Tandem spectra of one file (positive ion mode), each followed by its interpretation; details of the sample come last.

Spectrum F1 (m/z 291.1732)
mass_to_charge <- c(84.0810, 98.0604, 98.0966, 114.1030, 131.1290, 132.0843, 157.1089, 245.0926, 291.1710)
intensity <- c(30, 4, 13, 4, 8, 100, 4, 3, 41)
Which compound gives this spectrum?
Ion C13H27N2O3S+, likely [M+H]+ of C13H26N2O3S; structure open. Confidence 0.89. Retention 128 s.
Fragment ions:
84.0810 C5H10N+
98.0604 C5H8NO+ (C8H19NO2S lost)
98.0966 C6H12N+ (C7H15NO3S lost)
132.0843 C6H14NS+ (C7H13NO3 lost)
291.1710 C13H27N2O3S+ (precursor)

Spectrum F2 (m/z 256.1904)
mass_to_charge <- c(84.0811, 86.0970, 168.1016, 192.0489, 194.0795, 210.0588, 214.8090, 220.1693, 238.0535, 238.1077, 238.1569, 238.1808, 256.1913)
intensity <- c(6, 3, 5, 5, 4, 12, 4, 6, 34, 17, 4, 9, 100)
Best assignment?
Best ion formula, uncertain: C14H26NO3+. A better scan would help confirm this. Retention 127 s.

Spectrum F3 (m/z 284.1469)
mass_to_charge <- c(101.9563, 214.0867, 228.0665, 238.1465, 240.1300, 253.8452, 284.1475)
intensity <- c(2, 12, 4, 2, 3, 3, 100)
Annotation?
The ion is C12H23NNaO5+. This ion alone may not settle the call. Retention 135 s.

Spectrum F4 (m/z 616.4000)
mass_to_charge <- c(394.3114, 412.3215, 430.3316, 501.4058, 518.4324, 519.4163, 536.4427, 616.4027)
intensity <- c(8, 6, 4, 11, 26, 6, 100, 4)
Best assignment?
Ion C31H58N3O7S+, likely [M+H]+ of C31H57N3O7S; structure open. Likely class: Steroids and steroid derivatives. Confidence 0.84. Retention 144 s.
Chance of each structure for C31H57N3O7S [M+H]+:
0.07 CC(CCC(=O)NCCCCNCCCN)C1CCC2C3C(O)CC4CC(OS(=O)(=O)O)CCC4(C)C3CC(O)C12C (in silico)
0.07 CC(CCC(=O)NCCCNCCCCN)C1CCC2C3C(O)CC4CC(OS(=O)(=O)O)CCC4(C)C3CC(O)C12C (in silico)
0.86 other
Fragment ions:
394.3114 C19H44N3O3S+
430.3316 C27H44NO3+ (C4H14N2O4S lost)
518.4324 C31H56N3O3+ (H2O4S lost)
519.4163 C31H55N2O4+ (H3NO3S lost)
536.4427 C31H58N3O4+ (SO3 lost)
616.4027 C31H58N3O7S+ (precursor)

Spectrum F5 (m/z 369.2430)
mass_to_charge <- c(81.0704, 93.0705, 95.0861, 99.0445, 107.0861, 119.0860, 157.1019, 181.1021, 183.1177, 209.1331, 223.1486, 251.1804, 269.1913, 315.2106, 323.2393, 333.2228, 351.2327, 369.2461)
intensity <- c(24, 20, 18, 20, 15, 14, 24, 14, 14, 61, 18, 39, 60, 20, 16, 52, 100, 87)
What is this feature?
Mass differences fit H2O to 351.2327, 2 H2O to 333.2228, 3 H2O to 315.2106. Fragments with one fitting formula: 157.1019 C12H13+, 119.0860 C9H11+, 107.0861 C8H11+, 99.0445 C5H7O2+, 95.0861 C7H11+, 93.0705 C7H9+, 81.0704 C6H9+. Formula: undetermined. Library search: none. Retention 141 s.

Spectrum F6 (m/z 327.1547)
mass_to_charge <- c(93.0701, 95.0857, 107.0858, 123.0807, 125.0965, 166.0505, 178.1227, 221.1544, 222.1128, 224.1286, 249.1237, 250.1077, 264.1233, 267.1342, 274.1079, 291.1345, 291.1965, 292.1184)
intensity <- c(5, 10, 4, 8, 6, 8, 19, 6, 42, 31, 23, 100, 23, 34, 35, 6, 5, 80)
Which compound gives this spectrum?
Best ion formula, uncertain: C15H23N2O6+. Confidence 0.52. Retention 138 s.
Fragment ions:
93.0701 C7H9+
95.0857 C7H11+
123.0807 C8H11O+
125.0965 C8H13O+
166.0505 C8H8NO3+ (C7H15NO3 lost)
178.1227 C11H16NO+ (C4H7NO5 lost)
221.1544 C14H21O2+ (CH2N2O4 lost)
222.1128 C12H16NO3+ (C3H7NO3 lost)
224.1286 C12H18NO3+ (C3H5NO3 lost)
249.1237 C13H17N2O3+ (C2H6O3 lost)
250.1077 C13H16NO4+ (C2H7NO2 lost)
264.1233 C14H18NO4+ (CH5NO2 lost)
267.1342 C13H19N2O4+ (C2H4O2 lost)
274.1079 C15H16NO4+ (2 H2O + NH3 lost)
291.1345 C15H19N2O4+ (2 H2O lost)
292.1184 C15H18NO5+ (H2O + NH3 lost)

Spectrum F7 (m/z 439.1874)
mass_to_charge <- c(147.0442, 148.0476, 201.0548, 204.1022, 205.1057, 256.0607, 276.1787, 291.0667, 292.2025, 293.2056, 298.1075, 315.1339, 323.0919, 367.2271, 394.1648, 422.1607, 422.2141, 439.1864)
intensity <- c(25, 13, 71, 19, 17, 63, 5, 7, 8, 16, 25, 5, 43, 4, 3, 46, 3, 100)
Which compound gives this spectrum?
Ion C24H27N2O6+, likely [M+H]+ of C24H26N2O6; structure open. Confidence 0.72. Retention 135 s.
Fragment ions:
147.0442 C9H7O2+
201.0548 C12H9O3+
204.1022 C12H14NO2+
256.0607 C14H10NO4+ (C10H17NO2 lost)
291.0667 C18H11O4+ (C6H16N2O2 lost)
298.1075 C17H16NO4+ (C7H11NO2 lost)
315.1339 C17H19N2O4+ (C7H8O2 lost)
323.0919 C19H15O5+ (C5H12N2O lost)
394.1648 C23H24NO5+ (CH3NO lost)
422.1607 C24H24NO6+ (NH3 lost)
439.1864 C24H27N2O6+ (precursor)

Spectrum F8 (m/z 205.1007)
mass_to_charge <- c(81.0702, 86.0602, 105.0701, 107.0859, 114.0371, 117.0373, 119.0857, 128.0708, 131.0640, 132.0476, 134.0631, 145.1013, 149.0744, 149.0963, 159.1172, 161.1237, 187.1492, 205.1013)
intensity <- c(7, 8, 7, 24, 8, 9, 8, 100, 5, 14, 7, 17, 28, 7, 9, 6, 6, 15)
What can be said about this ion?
Ion C8H17N2O2S+, likely [M+H]+ of C8H16N2O2S; structure open. A better scan would help confirm this. Confidence 0.88. Retention 143 s.
Fragment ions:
81.0702 C6H9+ (C2H8N2O2S lost)
86.0602 C4H8NO+ (C4H9NOS lost)
105.0701 C8H9+ (H8N2O2S lost)
107.0859 C8H11+ (H6N2O2S lost)
114.0371 C5H8NS+ (C3H9NO2 lost)
117.0373 C5H9OS+ (C3H8N2O lost)
128.0708 C6H10NO2+ (C2H7NS lost)
131.0640 C5H11N2S+ (C3H6O2 lost)
132.0476 C5H10NOS+ (C3H7NO lost)
134.0631 C5H12NOS+ (C3H5NO lost)
149.0744 C5H13N2OS+ (C3H4O lost)
205.1013 C8H17N2O2S+ (precursor)

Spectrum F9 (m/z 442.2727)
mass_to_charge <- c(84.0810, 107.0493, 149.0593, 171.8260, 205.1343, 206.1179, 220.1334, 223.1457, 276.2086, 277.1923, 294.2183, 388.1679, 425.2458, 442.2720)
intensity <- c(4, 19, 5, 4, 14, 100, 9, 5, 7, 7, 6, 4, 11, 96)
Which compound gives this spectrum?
Ion C25H36N3O4+, likely [M+H]+ of C25H35N3O4; structure open. Likely class: Phenols. Confidence 0.86. Retention 132 s.
Chance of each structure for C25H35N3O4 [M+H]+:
0.11 NCCCCN(CCCNC(=O)CCc1ccc(O)cc1)C(=O)CCc1ccc(O)cc1 (in silico)
0.05 O=C(CCc1ccc(O)cc1)NCCCCNCCCNC(=O)CCc1ccc(O)cc1 (in silico)
0.84 other
Fragment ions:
84.0810 C5H10N+
107.0493 C7H7O+
149.0593 C9H9O2+
205.1343 C12H17N2O+
206.1179 C12H16NO2+
220.1334 C13H18NO2+
277.1923 C16H25N2O2+ (C9H11NO2 lost)
294.2183 C16H28N3O2+ (C9H8O2 lost)
425.2458 C25H33N2O4+ (NH3 lost)
442.2720 C25H36N3O4+ (precursor)

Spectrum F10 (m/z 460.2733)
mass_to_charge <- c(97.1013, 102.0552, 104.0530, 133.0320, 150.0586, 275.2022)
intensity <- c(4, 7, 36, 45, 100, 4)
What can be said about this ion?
Tentative formulas, best first: C23H42NO6S+ (84% of fragment height). If C23H42NO6S+: peaks explained: 150.0586 C5H12NO2S+, 133.0320 C5H9O2S+, 104.0530 C4H10NS+, 102.0552 C4H8NO2+. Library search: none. Retention 143 s.

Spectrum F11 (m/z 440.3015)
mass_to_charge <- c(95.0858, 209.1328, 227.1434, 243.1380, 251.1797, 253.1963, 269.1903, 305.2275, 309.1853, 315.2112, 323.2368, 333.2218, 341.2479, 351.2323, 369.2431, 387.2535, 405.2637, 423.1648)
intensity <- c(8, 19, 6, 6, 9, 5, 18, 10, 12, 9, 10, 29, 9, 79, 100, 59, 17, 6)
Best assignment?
Ion C24H42NO6+, likely [M+NH4]+ of C24H38O6; structure open. Likely class: Steroids and steroid derivatives. Confidence 0.87. Retention 141 s.
Chance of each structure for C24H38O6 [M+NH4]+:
0.15 CC(CCC(=O)O)C1CCC2C3C(=O)C(O)C4CC(O)CCC4(C)C3CC(O)C12C
0.11 CC(CCC(=O)O)C1CCC2C3C(O)CC4CC(O)CCC4(C)C3C(=O)C(O)C12C
0.05 CC(CCC(=O)O)C1CCC2C3C(O)CC4CC(=O)C(O)CC4(C)C3CC(O)C12C
0.69 other
Fragment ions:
95.0858 C7H11+
209.1328 C16H17+
227.1434 C16H19O+
305.2275 C23H29+ (CH13NO6 lost)
309.1853 C21H25O2+ (C3H17NO4 lost)
323.2368 C23H31O+ (CH11NO5 lost)
341.2479 C23H33O2+ (CH9NO4 lost)
351.2323 C24H31O2+ (H11NO4 lost)
369.2431 C24H33O3+ (H9NO3 lost)
387.2535 C24H35O4+ (2 H2O + NH3 lost)
405.2637 C24H37O5+ (H2O + NH3 lost)

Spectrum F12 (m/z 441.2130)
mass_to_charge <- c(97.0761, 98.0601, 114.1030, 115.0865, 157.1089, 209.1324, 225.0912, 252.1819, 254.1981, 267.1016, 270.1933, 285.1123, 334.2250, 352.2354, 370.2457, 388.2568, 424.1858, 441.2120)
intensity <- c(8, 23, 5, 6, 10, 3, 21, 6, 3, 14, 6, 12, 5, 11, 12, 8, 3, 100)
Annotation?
Best ion formula, uncertain: C23H29N4O5+. Confidence 0.58. Retention 139 s.
Fragment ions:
97.0761 C5H9N2+
98.0601 C5H8NO+
114.1030 C5H12N3+
115.0865 C5H11N2O+
157.1089 C6H13N4O+
209.1324 C16H17+
225.0912 C15H13O2+
267.1016 C17H15O3+ (C6H14N4O2 lost)
285.1123 C17H17O4+ (C6H12N4O lost)
424.1858 C23H26N3O5+ (NH3 lost)
441.2120 C23H29N4O5+ (precursor)

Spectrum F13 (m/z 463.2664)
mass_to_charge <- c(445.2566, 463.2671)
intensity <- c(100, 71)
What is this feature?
Best ion formula, uncertain: C24H40NaO7+. Confidence 0.75. Retention 141 s.
Fragment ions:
445.2566 C24H38NaO6+ (H2O lost)
463.2671 C24H40NaO7+ (precursor)

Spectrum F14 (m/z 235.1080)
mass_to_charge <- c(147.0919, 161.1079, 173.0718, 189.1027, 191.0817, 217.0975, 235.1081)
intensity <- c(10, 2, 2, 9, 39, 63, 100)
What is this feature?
[M+H]+ of C12H14N2O3; best candidate, uncertain: 4-(2-hydroxyethyl)-6,7-dimethyl-1H-quinoxaline-2,3-dione, Cc1cc2[nH]c(=O)c(=O)n(CCO)c2cc1C. Confidence 0.56. Retention 143 s.
Chance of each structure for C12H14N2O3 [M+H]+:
0.56 4-(2-hydroxyethyl)-6,7-dimethyl-1H-quinoxaline-2,3-dione, Cc1cc2[nH]c(=O)c(=O)n(CCO)c2cc1C
0.44 other
Fragment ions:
147.0919 C9H11N2+ (C3H4O3 lost)
189.1027 C11H13N2O+ (CH2O2 lost)
191.0817 C10H11N2O2+ (C2H4O lost)
217.0975 C12H13N2O2+ (H2O lost)
235.1081 C12H15N2O3+ (precursor)

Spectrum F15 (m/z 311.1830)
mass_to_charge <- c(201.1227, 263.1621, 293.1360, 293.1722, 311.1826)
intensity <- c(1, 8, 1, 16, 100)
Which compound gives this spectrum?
Best ion formula, uncertain: C15H28NaO5+. Confidence 0.78. Retention 133 s.
Fragment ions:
263.1621 C14H24NaO3+ (CH4O2 lost)
293.1722 C15H26NaO4+ (H2O lost)
311.1826 C15H28NaO5+ (precursor)

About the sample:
Sample origin: Mus musculus
Instrument: Q Exactive
Preparation in this study: Feces homogenized in 50% MeOH/water 1:10 w/v, dried, resuspended with sulfadimethoxine standard. Kinetex polar C18 UPLC, Q Exactive Orbitrap, positive ESI, data-dependent MS/MS.
Run details: extract: 50% methanol in water; material: feces; method: LC-MS/MS positive mode, Q Exactive, C18
Title: Sex differences in HCC mouse fecal
